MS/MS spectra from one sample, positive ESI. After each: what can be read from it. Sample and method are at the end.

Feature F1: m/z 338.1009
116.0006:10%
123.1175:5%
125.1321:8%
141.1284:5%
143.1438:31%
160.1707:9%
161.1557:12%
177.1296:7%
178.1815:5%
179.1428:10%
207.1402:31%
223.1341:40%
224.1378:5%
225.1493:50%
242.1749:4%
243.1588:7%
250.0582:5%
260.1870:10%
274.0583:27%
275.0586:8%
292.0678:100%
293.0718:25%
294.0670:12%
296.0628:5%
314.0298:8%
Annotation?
Small ions: 125.1321 C9H17+, 123.1175 C9H15+. Elutes at 25 s.

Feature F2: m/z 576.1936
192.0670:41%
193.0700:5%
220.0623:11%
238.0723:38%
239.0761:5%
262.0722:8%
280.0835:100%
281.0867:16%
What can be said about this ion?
Tentative formulas, best first: C24H34NO15+, score 0.13. Elutes at 25 s.

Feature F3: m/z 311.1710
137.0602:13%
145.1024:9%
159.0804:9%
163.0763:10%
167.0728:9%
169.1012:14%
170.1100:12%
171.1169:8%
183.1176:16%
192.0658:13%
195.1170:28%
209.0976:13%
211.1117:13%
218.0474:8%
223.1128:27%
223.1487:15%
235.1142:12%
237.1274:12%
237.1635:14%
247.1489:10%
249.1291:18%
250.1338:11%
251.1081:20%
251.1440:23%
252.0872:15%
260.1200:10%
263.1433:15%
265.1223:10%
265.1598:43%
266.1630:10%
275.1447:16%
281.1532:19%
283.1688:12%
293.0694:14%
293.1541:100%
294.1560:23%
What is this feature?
Tentative formulas, best first: C17H27O3S+, score 0.14. Elutes at 28 s.

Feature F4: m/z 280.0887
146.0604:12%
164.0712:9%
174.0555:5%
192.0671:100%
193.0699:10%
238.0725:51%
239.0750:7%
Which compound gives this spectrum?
Likely metal adduct ion. (p = 0.53). Elutes at 30 s.

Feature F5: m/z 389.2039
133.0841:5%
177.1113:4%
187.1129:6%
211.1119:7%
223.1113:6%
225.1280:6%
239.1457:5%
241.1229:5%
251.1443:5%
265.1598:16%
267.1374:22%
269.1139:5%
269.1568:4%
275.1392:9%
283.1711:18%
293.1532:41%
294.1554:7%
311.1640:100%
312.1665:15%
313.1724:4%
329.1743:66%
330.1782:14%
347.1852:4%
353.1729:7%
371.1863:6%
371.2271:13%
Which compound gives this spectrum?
Likely metal adduct ion. (p = 0.68). Elutes at 32 s.

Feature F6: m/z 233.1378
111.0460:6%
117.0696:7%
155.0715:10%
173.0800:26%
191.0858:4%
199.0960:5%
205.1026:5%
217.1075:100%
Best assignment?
Tentative formulas, best first: C11H21O5+, score 0.67. If right, neutral C11H20O5, [M+H]+. Elutes at 36 s.

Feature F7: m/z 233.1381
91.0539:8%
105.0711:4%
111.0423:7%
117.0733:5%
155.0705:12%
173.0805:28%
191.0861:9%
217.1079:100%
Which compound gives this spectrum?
Tentative formulas, best first: C11H21O5+, score 0.63. If right, neutral C11H20O5, [M+H]+. Under C11H21O5+: fragments: 217.1079 C10H17O5+, 173.0805 C8H13O4+, 155.0705 C8H11O3+, 91.0539 C7H7+. Elutes at 37 s.

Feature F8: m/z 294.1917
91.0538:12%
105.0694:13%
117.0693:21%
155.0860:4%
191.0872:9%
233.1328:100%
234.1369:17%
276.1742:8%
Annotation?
Tentative formulas, best first: C17H28NOS+, score 0.27. Elutes at 39 s.

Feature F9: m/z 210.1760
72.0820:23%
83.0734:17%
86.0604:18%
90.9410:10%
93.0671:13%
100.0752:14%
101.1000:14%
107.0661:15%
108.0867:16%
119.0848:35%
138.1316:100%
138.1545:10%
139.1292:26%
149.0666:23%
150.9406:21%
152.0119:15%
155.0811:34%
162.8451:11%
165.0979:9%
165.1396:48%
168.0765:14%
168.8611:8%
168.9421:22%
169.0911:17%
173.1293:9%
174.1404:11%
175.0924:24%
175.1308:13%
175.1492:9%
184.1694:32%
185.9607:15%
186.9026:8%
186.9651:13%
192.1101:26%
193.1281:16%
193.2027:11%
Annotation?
Small ions: 165.1396 C10H17N2+. Elutes at 62 s.

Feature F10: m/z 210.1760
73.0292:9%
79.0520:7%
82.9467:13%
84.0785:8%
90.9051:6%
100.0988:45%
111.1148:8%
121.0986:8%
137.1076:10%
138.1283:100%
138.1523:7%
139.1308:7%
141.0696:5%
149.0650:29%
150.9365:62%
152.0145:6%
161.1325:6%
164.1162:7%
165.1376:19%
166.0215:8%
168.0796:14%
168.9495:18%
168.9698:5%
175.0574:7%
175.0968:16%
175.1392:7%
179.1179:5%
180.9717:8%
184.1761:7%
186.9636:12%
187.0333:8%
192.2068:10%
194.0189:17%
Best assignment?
Unknown. Elutes at 78 s.

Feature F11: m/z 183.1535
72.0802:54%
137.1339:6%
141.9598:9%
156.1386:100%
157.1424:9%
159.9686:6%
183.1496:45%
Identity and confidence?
Unknown. Elutes at 84 s.

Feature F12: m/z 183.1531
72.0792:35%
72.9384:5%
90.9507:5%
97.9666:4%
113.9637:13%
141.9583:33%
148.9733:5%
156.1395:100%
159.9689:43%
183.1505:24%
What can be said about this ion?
Unassigned. Elutes at 168 s.

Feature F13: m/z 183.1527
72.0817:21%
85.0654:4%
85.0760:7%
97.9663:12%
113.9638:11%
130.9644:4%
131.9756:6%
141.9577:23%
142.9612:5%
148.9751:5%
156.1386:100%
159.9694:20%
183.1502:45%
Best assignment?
Not annotated. Elutes at 186 s.

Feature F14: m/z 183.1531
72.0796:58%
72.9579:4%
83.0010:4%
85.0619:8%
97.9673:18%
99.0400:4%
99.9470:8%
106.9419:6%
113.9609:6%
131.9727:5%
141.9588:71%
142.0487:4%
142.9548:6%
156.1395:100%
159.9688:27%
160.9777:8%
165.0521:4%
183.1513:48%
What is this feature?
No confident match or formula. Elutes at 189 s.

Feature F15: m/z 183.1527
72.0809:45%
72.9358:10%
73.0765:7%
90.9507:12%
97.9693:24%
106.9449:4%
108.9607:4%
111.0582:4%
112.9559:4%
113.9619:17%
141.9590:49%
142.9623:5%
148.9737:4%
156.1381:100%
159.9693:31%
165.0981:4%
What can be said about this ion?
No annotation. Elutes at 191 s.

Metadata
Organism or sample type: Euphorbia horrida
MS platform: Maxis II q-TOF
Preparation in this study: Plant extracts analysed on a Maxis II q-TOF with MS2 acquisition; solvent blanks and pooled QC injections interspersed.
Project: Various plant parts
